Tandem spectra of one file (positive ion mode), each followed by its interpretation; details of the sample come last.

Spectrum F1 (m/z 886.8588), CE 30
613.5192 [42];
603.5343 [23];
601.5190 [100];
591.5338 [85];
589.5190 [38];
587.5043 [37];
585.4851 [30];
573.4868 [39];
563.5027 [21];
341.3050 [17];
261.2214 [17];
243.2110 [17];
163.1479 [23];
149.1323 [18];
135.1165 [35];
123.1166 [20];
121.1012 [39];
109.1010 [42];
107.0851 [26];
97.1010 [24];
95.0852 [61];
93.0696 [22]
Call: By mass alone: 163.1479 C12H19+, 149.1323 C11H17+, 135.1165 C10H15+, 123.1166 C9H15+, 121.1012 C9H13+, 109.1010 C8H13+, 107.0851 C8H11+, 97.1010 C7H13+, 95.0852 C7H11+, 93.0696 C7H9+. The spectrum may be mixed. Retention 21.0 min.

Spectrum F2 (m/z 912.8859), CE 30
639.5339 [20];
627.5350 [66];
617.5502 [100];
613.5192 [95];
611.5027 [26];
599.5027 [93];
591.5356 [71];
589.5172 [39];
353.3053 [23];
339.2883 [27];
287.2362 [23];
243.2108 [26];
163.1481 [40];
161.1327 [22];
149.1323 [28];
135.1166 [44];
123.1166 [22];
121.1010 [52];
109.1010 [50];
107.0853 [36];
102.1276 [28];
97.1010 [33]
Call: By mass alone: 163.1481 C12H19+, 149.1323 C11H17+, 135.1166 C10H15+, 123.1166 C9H15+, 121.1010 C9H13+, 109.1010 C8H13+, 107.0853 C8H11+, 102.1276 C6H16N+, 97.1010 C7H13+. The spectrum may be mixed. Retention 21.0 min.

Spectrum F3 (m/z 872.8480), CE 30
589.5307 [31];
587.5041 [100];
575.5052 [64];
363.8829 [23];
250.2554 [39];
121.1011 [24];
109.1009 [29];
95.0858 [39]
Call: By mass alone: 121.1011 C9H13+, 109.1009 C8H13+. Retention 21.0 min.

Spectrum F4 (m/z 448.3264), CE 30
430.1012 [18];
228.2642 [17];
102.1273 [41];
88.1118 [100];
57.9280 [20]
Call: Tentative formulas, best first: C23H46NO7+ (56% of fragment height). By mass alone: 102.1273 C6H16N+, 88.1118 C5H14N+. Retention 21.0 min.

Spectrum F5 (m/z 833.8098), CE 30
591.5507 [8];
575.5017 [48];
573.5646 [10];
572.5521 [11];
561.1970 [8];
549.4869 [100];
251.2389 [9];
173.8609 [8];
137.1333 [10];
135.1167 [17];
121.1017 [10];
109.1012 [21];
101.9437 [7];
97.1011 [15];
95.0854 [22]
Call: By mass alone: 135.1167 C10H15+, 109.1012 C8H13+, 97.1011 C7H13+, 95.0854 C7H11+. Retention 21.0 min.

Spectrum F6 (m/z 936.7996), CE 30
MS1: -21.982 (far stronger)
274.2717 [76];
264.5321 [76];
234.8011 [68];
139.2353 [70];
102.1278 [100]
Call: Ion formula C60H106NO6+; adduct and structure open. A better scan would help confirm this. Some main peaks are unassigned, so the spectrum may be mixed. Retention 21.0 min.

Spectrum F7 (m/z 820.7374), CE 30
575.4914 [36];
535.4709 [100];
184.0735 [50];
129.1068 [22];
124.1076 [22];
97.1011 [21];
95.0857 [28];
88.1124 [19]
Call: By mass alone: 97.1011 C7H13+, 95.0857 C7H11+, 88.1124 C5H14N+. Retention 21.0 min.

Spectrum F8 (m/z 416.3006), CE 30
328.9930 [39];
237.8774 [40];
144.1402 [40];
102.1278 [41] <C6H16N+>;
88.1121 [100] <C5H14N+>
Call: Best ion formula, uncertain: C22H42NO6+. (p = 0.64). Retention 21.0 min.

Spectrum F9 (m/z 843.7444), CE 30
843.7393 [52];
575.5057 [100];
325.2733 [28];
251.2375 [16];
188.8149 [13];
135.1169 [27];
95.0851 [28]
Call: Best ion formula, uncertain: C54H99O6+. Retention 21.0 min.

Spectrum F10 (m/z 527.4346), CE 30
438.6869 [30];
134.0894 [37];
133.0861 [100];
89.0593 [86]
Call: Likely formula C27H56O8 ([M+NH4]+, ion C27H60NO8+). What was isolated is the M+1 isotope of that ion. (p = 0.83). Retention 21.0 min.

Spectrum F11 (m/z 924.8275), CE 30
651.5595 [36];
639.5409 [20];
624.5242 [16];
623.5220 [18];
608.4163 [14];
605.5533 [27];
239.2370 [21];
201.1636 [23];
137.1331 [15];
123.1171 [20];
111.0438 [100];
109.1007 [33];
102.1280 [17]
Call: By mass alone: 111.0438 C6H7O2+, 109.1007 C8H13+, 102.1280 C6H16N+. The spectrum may be mixed. Retention 21.1 min.

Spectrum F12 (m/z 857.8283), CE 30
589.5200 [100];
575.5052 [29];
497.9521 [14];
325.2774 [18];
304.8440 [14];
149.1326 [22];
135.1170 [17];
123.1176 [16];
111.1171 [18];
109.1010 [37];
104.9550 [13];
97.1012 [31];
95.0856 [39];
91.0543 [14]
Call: By mass alone: 149.1326 C11H17+, 135.1170 C10H15+, 109.1010 C8H13+, 97.1012 C7H13+, 95.0856 C7H11+, 91.0543 C7H7+. Retention 21.1 min.

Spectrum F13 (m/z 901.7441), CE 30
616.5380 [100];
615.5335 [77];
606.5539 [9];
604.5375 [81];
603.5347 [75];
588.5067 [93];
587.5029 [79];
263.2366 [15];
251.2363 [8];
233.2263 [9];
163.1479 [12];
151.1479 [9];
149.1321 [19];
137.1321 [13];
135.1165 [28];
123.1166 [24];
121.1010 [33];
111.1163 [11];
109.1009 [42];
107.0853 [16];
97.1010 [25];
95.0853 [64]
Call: By mass alone: 163.1479 C12H19+, 151.1479 C11H19+, 149.1321 C11H17+, 137.1321 C10H17+, 135.1165 C10H15+, 123.1166 C9H15+, 121.1010 C9H13+, 111.1163 C8H15+, 109.1009 C8H13+, 107.0853 C8H11+, 97.1010 C7H13+, 95.0853 C7H11+. Retention 21.1 min.

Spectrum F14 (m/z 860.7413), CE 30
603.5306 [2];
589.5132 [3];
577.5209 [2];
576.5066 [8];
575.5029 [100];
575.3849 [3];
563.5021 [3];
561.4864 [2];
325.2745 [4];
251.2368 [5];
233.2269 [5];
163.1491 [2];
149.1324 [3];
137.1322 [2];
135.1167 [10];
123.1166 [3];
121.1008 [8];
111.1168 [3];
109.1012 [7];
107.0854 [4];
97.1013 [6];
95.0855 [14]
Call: By mass alone: 135.1167 C10H15+, 121.1008 C9H13+, 109.1012 C8H13+, 97.1013 C7H13+, 95.0855 C7H11+. Retention 21.1 min.

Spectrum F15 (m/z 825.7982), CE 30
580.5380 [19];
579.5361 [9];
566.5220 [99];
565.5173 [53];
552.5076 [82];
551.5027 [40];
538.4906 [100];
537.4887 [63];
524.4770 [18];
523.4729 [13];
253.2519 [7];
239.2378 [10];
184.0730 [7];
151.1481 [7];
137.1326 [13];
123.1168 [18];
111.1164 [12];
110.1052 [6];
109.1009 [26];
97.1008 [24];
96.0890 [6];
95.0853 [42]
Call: By mass alone: 151.1481 C11H19+, 137.1326 C10H17+, 123.1168 C9H15+, 111.1164 C8H15+, 109.1009 C8H13+, 97.1008 C7H13+, 95.0853 C7H11+. Retention 21.2 min.

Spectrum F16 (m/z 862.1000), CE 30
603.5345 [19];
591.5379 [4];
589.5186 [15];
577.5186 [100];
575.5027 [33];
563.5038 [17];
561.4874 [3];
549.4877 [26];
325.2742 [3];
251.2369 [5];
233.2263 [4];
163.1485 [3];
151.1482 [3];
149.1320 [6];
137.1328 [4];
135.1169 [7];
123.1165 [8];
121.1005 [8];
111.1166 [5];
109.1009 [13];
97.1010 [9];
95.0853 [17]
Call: By mass alone: 149.1320 C11H17+, 135.1169 C10H15+, 123.1165 C9H15+, 121.1005 C9H13+, 109.1009 C8H13+, 97.1010 C7H13+, 95.0853 C7H11+. Retention 21.2 min.

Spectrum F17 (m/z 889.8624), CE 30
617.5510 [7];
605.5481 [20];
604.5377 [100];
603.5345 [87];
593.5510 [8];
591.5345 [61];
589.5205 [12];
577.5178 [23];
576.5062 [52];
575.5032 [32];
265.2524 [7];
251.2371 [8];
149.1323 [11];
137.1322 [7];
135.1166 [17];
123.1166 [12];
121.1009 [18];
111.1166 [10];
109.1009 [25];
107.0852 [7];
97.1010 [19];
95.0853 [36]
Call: By mass alone: 149.1323 C11H17+, 137.1322 C10H17+, 135.1166 C10H15+, 123.1166 C9H15+, 121.1009 C9H13+, 111.1166 C8H15+, 109.1009 C8H13+, 107.0852 C8H11+, 97.1010 C7H13+, 95.0853 C7H11+. Retention 21.2 min.

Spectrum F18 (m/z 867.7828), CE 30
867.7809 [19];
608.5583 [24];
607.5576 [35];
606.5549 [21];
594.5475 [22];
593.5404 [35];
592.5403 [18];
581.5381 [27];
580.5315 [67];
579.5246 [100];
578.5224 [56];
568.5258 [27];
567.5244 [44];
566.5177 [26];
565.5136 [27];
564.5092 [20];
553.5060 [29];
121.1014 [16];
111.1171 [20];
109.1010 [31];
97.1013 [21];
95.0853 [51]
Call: By mass alone: 111.1171 C8H15+, 109.1010 C8H13+, 97.1013 C7H13+, 95.0853 C7H11+. Retention 21.3 min.

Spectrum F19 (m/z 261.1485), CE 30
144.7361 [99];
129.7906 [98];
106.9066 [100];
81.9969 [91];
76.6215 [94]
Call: Best ion formula, uncertain: C16H21O3+. Another ion of the same compound would help confirm this. Some main peaks are unassigned, so the spectrum may be mixed. Retention 21.3 min.

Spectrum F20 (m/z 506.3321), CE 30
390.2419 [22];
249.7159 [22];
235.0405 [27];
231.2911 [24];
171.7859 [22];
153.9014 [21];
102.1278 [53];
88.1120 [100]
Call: Tentative formulas, best first: C25H48NO9+ (38% of fragment height). By mass alone: 102.1278 C6H16N+, 88.1120 C5H14N+. Retention 21.4 min.

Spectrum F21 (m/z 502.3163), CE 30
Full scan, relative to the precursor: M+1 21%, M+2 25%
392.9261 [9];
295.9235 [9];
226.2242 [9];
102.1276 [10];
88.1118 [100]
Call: Tentative formulas, best first: C29H44NO6+ (59% of fragment height). By mass alone: 102.1276 C6H16N+, 88.1118 C5H14N+. Retention 21.4 min.

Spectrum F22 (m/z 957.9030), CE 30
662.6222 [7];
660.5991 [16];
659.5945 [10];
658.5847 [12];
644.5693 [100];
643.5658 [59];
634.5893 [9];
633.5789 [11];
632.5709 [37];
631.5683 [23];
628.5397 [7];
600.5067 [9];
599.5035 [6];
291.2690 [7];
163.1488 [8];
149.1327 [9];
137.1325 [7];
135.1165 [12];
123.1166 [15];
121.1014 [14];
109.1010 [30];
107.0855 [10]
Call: By mass alone: 137.1325 C10H17+, 135.1165 C10H15+, 123.1166 C9H15+, 121.1014 C9H13+, 109.1010 C8H13+, 107.0855 C8H11+. The spectrum may be mixed. Retention 21.4 min.

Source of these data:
Species: Caenorhabditis elegans
Mass spectrometer: Thermo Orbitrap ID-X Tribrid
Study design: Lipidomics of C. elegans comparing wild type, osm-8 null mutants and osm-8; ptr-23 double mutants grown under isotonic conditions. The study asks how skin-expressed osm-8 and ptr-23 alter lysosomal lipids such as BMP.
Medium: NGM plates with OP50, 51 mM NaCl
Genotype: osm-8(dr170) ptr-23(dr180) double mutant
Method: positive mode lipidomics, C18
Material: whole worms (day 1 adults)
Time: day 1 adult
Title: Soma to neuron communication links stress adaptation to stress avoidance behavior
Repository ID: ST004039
